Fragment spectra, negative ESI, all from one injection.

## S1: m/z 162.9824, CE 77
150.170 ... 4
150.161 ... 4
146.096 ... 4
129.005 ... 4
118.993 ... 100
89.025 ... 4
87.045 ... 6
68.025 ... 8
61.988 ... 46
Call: Tentative composition C3F5O2-. (p = 0.87). It comes off at 4.4 min.
Fragment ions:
118.993: C2F5- loss of CO2

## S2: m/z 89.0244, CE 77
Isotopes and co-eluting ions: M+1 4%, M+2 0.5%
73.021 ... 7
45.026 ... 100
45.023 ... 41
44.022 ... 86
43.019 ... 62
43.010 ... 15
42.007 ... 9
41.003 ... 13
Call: Ion formula C3H5O3-; adduct and structure open. Much of the strong signal is not assigned to this ion. It comes off at 4.4 min.

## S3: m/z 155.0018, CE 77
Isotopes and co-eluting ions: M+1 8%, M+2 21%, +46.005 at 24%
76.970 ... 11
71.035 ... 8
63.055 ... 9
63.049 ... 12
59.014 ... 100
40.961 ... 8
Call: Tentative composition C3H7O5S-. This scan alone may not settle the call. (p = 0.72). It comes off at 4.4 min.
Fragment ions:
59.014: C2H3O2- loss of CH4O3S
76.970: CHO2S- loss of C2H6O3

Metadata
Species: Mus musculus
MS platform: Thermo orbitrap exploris 240
Study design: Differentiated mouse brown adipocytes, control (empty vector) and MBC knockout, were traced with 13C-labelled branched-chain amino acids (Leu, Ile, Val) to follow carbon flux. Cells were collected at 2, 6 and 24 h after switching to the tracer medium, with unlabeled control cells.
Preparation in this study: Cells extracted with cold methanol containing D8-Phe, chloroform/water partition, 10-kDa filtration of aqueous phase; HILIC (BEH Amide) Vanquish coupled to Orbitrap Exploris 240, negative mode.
Sample: genotype: MBC knockout; time: 6 h; treatment: 13C-labelled BCAA (Leu, Ile, Val) tracer; material: differentiated brown adipocytes
Data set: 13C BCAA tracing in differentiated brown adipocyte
